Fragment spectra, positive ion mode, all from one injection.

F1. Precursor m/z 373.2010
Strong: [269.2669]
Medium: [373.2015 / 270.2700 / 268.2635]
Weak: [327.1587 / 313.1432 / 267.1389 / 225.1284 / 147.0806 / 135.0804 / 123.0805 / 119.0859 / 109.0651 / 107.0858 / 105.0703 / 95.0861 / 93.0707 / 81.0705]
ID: Best ion formula, uncertain: C22H29O5+. Some main peaks are unassigned, so the spectrum may be mixed. RT 525 s.

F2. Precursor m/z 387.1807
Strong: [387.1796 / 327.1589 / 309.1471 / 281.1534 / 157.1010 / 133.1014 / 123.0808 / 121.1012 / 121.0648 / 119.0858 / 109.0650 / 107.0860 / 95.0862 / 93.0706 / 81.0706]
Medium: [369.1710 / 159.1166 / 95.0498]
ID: The ion is C22H27O6+. Estimated probability 0.99. RT 534 s.
Peaks:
  81.0706 C6H9+
  93.0706 C7H9+
  95.0498 C6H7O+
  95.0862 C7H11+
  107.0860 C8H11+
  109.0650 C7H9O+
  119.0858 C9H11+
  121.0648 C8H9O+
  157.1010 C12H13+
  159.1166 C12H15+
  369.1710 C22H25O5+ (loss of H2O)
  387.1796 precursor

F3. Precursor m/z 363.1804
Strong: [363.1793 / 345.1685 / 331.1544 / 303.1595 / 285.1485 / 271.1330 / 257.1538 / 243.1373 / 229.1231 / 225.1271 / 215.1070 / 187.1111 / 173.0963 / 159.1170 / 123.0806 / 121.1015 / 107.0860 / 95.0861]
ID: Likely formula C20H26O6 ([M+H]+, ion C20H27O6+). Estimated probability 0.83. RT 540 s.
Peaks:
  95.0861 C7H11+
  107.0860 C8H11+
  159.1170 C12H15+
  173.0963 C12H13O+ (loss of C8H14O5)
  215.1070 C14H15O2+ (loss of C6H12O4)
  229.1231 C15H17O2+ (loss of C5H10O4)
  257.1538 C17H21O2+ (loss of C3H6O4)
  271.1330 C17H19O3+ (loss of C3H8O3)
  285.1485 C18H21O3+ (loss of C2H6O3)
  303.1595 C18H23O4+ (loss of C2H4O2)
  331.1544 C19H23O5+ (loss of CH4O)
  363.1793 precursor

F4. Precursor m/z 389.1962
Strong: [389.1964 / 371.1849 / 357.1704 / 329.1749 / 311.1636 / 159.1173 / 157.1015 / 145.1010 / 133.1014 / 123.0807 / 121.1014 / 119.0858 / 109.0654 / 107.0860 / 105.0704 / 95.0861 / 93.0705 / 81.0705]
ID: [M+H]+ of C22H28O6, probably Quassin, COC1=CC(C)C2CC3OC(=O)CC4C(C)=C(OC)C(=O)C(C2(C)C1=O)C34C. Estimated probability 0.78. RT 548 s.
Peaks:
  81.0705 C6H9+
  93.0705 C7H9+
  95.0861 C7H11+
  105.0704 C8H9+
  107.0860 C8H11+
  109.0654 C7H9O+
  119.0858 C9H11+
  145.1010 C11H13+
  157.1015 C12H13+
  159.1173 C12H15+
  329.1749 C20H25O4+ (loss of C2H4O2)
  357.1704 C21H25O5+ (loss of CH4O)
  389.1964 precursor
Ranked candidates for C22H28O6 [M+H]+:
  Quassin, COC1=CC(C)C2CC3OC(=O)CC4C(C)=C(OC)C(=O)C(C2(C)C1=O)C34C, p=78%
  COC1=CC(C)C2CC3OC(=O)C=C4C(C)C5OCOC5C(C43C)C2(C)C1=O, p=5%
  COC1(C)C2(C(C)C)OC2C2OC23C2(C)CCC4=C(COC4=O)C2CC2OC213, p=4%
  none of these, p=13%

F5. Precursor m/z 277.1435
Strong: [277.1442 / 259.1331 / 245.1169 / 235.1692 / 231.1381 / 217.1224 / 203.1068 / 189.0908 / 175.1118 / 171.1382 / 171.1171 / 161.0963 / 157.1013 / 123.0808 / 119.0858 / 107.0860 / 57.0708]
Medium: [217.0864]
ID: The ion is C16H21O4+. Estimated probability 1.00. RT 548 s.
Peaks:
  57.0708 C4H9+
  107.0860 C8H11+ (loss of C8H10O4)
  119.0858 C9H11+ (loss of C7H10O4)
  157.1013 C12H13+ (loss of C4H8O4)
  161.0963 C11H13O+ (loss of C5H8O3)
  171.1171 C13H15+ (loss of C3H6O4)
  175.1118 C12H15O+ (loss of C4H6O3)
  189.0908 C12H13O2+ (loss of C4H8O2)
  203.1068 C13H15O2+ (loss of C3H6O2)
  217.0864 C13H13O3+ (loss of C3H8O)
  217.1224 C14H17O2+ (loss of C2H4O2)
  231.1381 C15H19O2+ (loss of CH2O2)
  259.1331 C16H19O3+ (loss of H2O)
  277.1442 precursor

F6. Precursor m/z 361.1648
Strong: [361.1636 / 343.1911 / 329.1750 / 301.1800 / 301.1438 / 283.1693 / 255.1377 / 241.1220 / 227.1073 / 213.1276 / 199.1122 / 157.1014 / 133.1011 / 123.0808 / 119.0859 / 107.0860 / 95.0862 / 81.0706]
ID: The ion is C20H25O6+. Estimated probability 1.00. RT 564 s.
Peaks:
  81.0706 C6H9+
  95.0862 C7H11+
  107.0860 C8H11+
  119.0859 C9H11+
  157.1014 C12H13+
  199.1122 C14H15O+ (loss of C6H10O5)
  213.1276 C15H17O+ (loss of C5H8O5)
  227.1073 C15H15O2+ (loss of C5H10O4)
  283.1693 C19H23O2+ (loss of CH2O4)
  301.1438 C18H21O4+ (loss of C2H4O2)
  361.1636 precursor

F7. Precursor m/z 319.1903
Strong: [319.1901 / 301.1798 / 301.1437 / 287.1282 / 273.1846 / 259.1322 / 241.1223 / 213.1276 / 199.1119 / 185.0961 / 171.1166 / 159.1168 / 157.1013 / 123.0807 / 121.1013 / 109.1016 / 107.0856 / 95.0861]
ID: The ion is C19H27O4+. Estimated probability 1.00. RT 567 s.
Peaks:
  95.0861 C7H11+
  107.0856 C8H11+
  109.1016 C8H13+
  157.1013 C12H13+ (loss of C7H14O4)
  159.1168 C12H15+ (loss of C7H12O4)
  171.1166 C13H15+ (loss of C6H12O4)
  185.0961 C13H13O+ (loss of C6H14O3)
  199.1119 C14H15O+ (loss of C5H12O3)
  213.1276 C15H17O+ (loss of C4H10O3)
  241.1223 C16H17O2+ (loss of C3H10O2)
  301.1798 C19H25O3+ (loss of H2O)
  319.1901 precursor

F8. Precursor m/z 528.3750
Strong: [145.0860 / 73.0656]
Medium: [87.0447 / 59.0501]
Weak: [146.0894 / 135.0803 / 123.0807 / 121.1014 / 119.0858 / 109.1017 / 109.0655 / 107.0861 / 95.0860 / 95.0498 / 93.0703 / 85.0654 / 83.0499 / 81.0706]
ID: Likely formula C25H50O10 ([M+NH4]+, ion C25H54NO10+). Estimated probability 0.79. RT 570 s.
Peaks:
  59.0501 C3H7O+
  73.0656 C4H9O+
  81.0706 C6H9+
  83.0499 C5H7O+
  85.0654 C5H9O+
  87.0447 C4H7O2+
  93.0703 C7H9+
  95.0498 C6H7O+
  95.0860 C7H11+
  107.0861 C8H11+
  109.0655 C7H9O+
  109.1017 C8H13+
  119.0858 C9H11+
  135.0803 C9H11O+
  145.0860 C7H13O3+

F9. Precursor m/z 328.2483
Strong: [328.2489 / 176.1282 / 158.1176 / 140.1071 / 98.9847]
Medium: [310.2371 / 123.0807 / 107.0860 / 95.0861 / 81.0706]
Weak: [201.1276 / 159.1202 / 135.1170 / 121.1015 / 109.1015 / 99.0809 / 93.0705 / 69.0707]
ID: [M+H]+ of C18H33NO4; a weak lead is CC(C)CC1NC(=O)CCCCCCCC(C)OC(=O)CC1O or something close to it. Estimated probability 0.62. RT 589 s.
Peaks:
  69.0707 C5H9+
  81.0706 C6H9+
  93.0705 C7H9+
  95.0861 C7H11+
  99.0809 C6H11O+
  107.0860 C8H11+
  109.1015 C8H13+
  135.1170 C10H15+ (loss of C8H19NO4)
  140.1071 C8H14NO+ (loss of C10H20O3)
  158.1176 C8H16NO2+ (loss of C10H18O2)
  176.1282 C8H18NO3+ (loss of C10H16O)
  328.2489 precursor

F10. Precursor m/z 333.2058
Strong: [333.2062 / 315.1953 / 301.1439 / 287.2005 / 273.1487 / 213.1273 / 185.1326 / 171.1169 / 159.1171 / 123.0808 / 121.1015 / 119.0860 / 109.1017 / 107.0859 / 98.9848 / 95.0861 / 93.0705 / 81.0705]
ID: The ion is C20H29O4+. Estimated probability 0.99. RT 592 s.
Peaks:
  81.0705 C6H9+
  93.0705 C7H9+
  95.0861 C7H11+
  107.0859 C8H11+
  109.1017 C8H13+
  119.0860 C9H11+
  159.1171 C12H15+ (loss of C8H14O4)
  171.1169 C13H15+ (loss of C7H14O4)
  185.1326 C14H17+ (loss of C6H12O4)
  213.1273 C15H17O+ (loss of C5H12O3)
  273.1487 C17H21O3+ (loss of C3H8O)
  287.2005 C19H27O2+ (loss of CH2O2)
  333.2062 precursor

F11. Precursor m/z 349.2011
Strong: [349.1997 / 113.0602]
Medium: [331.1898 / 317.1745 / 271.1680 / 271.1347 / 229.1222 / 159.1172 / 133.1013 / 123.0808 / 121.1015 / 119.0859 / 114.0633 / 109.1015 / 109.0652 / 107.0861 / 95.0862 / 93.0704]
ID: Likely formula C20H28O5 ([M+H]+, ion C20H29O5+). Estimated probability 0.83. RT 599 s.
Peaks:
  93.0704 C7H9+
  95.0862 C7H11+
  107.0861 C8H11+
  109.0652 C7H9O+
  109.1015 C8H13+
  113.0602 C6H9O2+
  119.0859 C9H11+
  159.1172 C12H15+ (loss of C8H14O5)
  229.1222 C15H17O2+ (loss of C5H12O3)
  271.1347 C17H19O3+ (loss of C3H10O2)
  349.1997 precursor

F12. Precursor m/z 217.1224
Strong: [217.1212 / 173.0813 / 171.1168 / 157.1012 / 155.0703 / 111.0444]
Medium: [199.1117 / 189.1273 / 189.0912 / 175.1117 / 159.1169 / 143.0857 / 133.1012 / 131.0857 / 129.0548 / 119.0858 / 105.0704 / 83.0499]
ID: Losses from the precursor: H2O to 199.1117, CO to 189.1273, CH2O2 to 171.1168, C2H4O2 to 157.1012. Fragments with one fitting formula: 171.1168 C13H15+, 159.1169 C12H15+, 157.1012 C12H13+, 143.0857 C11H11+, 131.0857 C10H11+, 119.0858 C9H11+, 111.0444 C6H7O2+, 105.0704 C8H9+, 83.0499 C5H7O+. No confident formula. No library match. RT 615 s.

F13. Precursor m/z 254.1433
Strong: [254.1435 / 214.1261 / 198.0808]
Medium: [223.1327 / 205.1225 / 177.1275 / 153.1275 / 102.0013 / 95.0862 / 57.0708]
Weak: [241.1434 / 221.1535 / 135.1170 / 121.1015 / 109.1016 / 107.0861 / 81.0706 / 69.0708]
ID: [M+H]+ of C11H19N5S; probably Irgarol, CSc1nc(NC2CC2)nc(NC(C)(C)C)n1 or a near isomer. This scan alone may not settle the call. Estimated probability 0.87. RT 627 s.
Peaks:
  57.0708 C4H9+ (loss of C7H11N5S)
  69.0708 C5H9+ (loss of C6H11N5S)
  81.0706 C6H9+ (loss of C5H11N5S)
  95.0862 C7H11+ (loss of C4H9N5S)
  107.0861 C8H11+ (loss of C3H9N5S)
  109.1016 C8H13+ (loss of C3H7N5S)
  177.1275 C10H15N3+•
  198.0808 C7H12N5S+ (loss of C4H8)
  254.1435 precursor
Ranked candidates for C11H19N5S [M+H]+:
  Irgarol, CSc1nc(NC2CC2)nc(NC(C)(C)C)n1, p=10%
  none of these, p=90%

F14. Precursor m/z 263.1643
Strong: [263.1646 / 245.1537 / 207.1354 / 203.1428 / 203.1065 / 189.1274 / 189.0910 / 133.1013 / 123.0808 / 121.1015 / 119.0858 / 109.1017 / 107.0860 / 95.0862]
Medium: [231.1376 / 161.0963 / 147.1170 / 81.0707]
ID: The ion is C16H23O3+. Estimated probability 1.00. RT 631 s.
Peaks:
  81.0707 C6H9+ (loss of C10H14O3)
  95.0862 C7H11+ (loss of C9H12O3)
  107.0860 C8H11+ (loss of C8H12O3)
  109.1017 C8H13+ (loss of C8H10O3)
  119.0858 C9H11+ (loss of C7H12O3)
  147.1170 C11H15+ (loss of C5H8O3)
  161.0963 C11H13O+ (loss of C5H10O2)
  189.0910 C12H13O2+ (loss of C4H10O)
  189.1274 C13H17O+ (loss of C3H6O2)
  203.1065 C13H15O2+ (loss of C3H8O)
  203.1428 C14H19O+ (loss of C2H4O2)
  245.1537 C16H21O2+ (loss of H2O)
  263.1646 precursor

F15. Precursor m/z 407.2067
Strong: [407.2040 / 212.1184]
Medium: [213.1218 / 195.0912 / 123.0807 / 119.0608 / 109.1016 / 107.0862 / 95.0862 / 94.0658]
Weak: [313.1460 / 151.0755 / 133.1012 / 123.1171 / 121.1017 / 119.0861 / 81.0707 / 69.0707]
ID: Best ion formula, uncertain: C22H31O7+. The call may need more than this one scan. RT 631 s.

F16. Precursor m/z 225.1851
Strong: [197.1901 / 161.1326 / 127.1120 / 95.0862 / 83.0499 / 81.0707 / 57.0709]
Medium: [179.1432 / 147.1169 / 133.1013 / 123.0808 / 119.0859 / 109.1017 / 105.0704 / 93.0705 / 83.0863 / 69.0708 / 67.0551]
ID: Best ion formula, uncertain: C14H25O2+. Estimated probability 0.84. RT 633 s.
Peaks:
  57.0709 C4H9+ (loss of C10H16O2)
  67.0551 C5H7+ (loss of C9H18O2)
  69.0708 C5H9+ (loss of C9H16O2)
  81.0707 C6H9+ (loss of C8H16O2)
  83.0499 C5H7O+ (loss of C9H18O)
  83.0863 C6H11+ (loss of C8H14O2)
  93.0705 C7H9+ (loss of C7H16O2)
  95.0862 C7H11+ (loss of C7H14O2)
  105.0704 C8H9+ (loss of C6H16O2)
  109.1017 C8H13+ (loss of C6H12O2)
  119.0859 C9H11+ (loss of C5H14O2)
  127.1120 C8H15O+ (loss of C6H10O)
  147.1169 C11H15+ (loss of C3H10O2)
  161.1326 C12H17+ (loss of C2H8O2)
  179.1432 C12H19O+ (loss of C2H6O)
  197.1901 C13H25O+ (loss of CO)

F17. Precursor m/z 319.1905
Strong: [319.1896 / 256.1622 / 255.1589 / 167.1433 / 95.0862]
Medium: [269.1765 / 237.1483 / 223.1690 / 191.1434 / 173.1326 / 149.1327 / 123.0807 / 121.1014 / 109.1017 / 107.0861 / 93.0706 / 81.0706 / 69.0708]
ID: The ion is C19H27O4+. Estimated probability 1.00. RT 655 s.
Peaks:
  69.0708 C5H9+
  81.0706 C6H9+
  93.0706 C7H9+
  95.0862 C7H11+
  107.0861 C8H11+
  109.1017 C8H13+
  149.1327 C11H17+ (loss of C8H10O4)
  167.1433 C11H19O+ (loss of C8H8O3)
  173.1326 C13H17+ (loss of C6H10O4)
  191.1434 C13H19O+ (loss of C6H8O3)
  269.1765 C15H25O4+ (loss of C4H2)
  319.1896 precursor

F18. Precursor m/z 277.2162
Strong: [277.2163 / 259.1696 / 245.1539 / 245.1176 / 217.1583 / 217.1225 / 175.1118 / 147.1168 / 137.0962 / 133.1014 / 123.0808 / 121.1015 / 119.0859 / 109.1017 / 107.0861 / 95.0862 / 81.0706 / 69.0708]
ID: The ion is C18H29O2+. Estimated probability 1.00. RT 656 s.
Peaks:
  69.0708 C5H9+
  81.0706 C6H9+ (loss of C12H20O2)
  95.0862 C7H11+ (loss of C11H18O2)
  107.0861 C8H11+ (loss of C10H18O2)
  109.1017 C8H13+ (loss of C10H16O2)
  119.0859 C9H11+ (loss of C9H18O2)
  137.0962 C9H13O+ (loss of C9H16O)
  147.1168 C11H15+ (loss of C7H14O2)
  175.1118 C12H15O+ (loss of C6H14O)
  277.2163 precursor

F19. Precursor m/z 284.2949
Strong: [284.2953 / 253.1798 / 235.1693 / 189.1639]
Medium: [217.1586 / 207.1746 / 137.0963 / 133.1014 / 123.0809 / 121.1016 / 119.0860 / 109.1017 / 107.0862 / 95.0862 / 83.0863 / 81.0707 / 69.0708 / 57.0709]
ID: The ion is C18H38NO+. RT 661 s.

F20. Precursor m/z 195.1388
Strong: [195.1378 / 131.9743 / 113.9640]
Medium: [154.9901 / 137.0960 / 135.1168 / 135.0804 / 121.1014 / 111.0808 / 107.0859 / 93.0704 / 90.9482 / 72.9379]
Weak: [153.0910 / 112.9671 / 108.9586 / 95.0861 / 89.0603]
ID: Likely formula C12H18O2 ([M+H]+, ion C12H19O2+). Some main peaks are unassigned, so the spectrum may be mixed. RT 675 s.

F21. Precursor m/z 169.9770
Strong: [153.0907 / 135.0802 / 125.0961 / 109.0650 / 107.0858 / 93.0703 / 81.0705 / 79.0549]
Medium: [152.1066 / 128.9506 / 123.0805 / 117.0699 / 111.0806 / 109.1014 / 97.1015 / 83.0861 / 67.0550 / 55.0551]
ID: No confident formula. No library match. RT 688 s.

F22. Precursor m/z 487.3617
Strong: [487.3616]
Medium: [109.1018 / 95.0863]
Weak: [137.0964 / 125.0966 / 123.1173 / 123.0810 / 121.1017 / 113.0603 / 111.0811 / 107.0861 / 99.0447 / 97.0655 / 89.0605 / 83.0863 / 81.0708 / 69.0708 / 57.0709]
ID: Fragments with one fitting formula: 137.0964 C9H13O+, 125.0966 C8H13O+, 123.1173 C9H15+, 113.0603 C6H9O2+, 111.0811 C7H11O+, 109.1018 C8H13+, 107.0861 C8H11+, 99.0447 C5H7O2+, 97.0655 C6H9O+, 95.0863 C7H11+, 89.0605 C4H9O2+, 83.0863 C6H11+. Possible markers: 89.0605 (polyethylene glycol unit). No confident formula. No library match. RT 714 s.

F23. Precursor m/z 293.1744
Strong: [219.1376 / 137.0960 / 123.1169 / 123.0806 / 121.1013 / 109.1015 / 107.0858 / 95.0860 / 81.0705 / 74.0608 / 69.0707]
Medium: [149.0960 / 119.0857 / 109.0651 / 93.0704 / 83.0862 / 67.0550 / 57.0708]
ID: Likely formula C17H24O4 ([M+H]+, ion C17H25O4+). Estimated probability 0.87. RT 720 s.
Peaks:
  57.0708 C4H9+
  67.0550 C5H7+
  69.0707 C5H9+
  81.0705 C6H9+
  83.0862 C6H11+
  93.0704 C7H9+
  95.0860 C7H11+ (loss of C10H14O4)
  107.0858 C8H11+ (loss of C9H14O4)
  109.0651 C7H9O+ (loss of C10H16O3)
  109.1015 C8H13+ (loss of C9H12O4)
  119.0857 C9H11+ (loss of C8H14O4)
  123.1169 C9H15+ (loss of C8H10O4)
  137.0960 C9H13O+ (loss of C8H12O3)
  149.0960 C10H13O+ (loss of C7H12O3)

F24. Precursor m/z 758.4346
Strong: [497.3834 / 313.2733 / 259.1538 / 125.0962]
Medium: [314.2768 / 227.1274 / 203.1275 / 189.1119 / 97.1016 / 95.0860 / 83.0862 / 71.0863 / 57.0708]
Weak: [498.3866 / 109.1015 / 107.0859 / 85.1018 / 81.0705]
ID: Likely formula C35H64O14S ([M+NH4]+, ion C35H68NO14S+). Class: Glycerolipids. Estimated probability 0.93. RT 720 s.
Peaks:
  57.0708 C4H9+
  71.0863 C5H11+
  81.0705 C6H9+
  83.0862 C6H11+
  85.1018 C6H13+
  95.0860 C7H11+
  97.1016 C7H13+
  107.0859 C8H11+
  109.1015 C8H13+
  125.0962 C8H13O+
  189.1119 C9H17O4+
  203.1275 C10H19O4+
  497.3834 C33H53OS+

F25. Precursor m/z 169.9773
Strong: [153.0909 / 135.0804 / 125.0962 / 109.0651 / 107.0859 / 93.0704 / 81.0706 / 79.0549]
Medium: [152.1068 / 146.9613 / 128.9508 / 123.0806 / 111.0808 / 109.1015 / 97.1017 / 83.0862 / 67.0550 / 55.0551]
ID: No confident formula. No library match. RT 721 s.

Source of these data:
Source given for the study: environmental samples
Preparation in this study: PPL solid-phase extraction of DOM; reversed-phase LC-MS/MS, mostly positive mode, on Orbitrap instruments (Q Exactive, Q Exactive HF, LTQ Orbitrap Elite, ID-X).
Extract: PPL solid-phase extraction
Method: laboratory 12
Material: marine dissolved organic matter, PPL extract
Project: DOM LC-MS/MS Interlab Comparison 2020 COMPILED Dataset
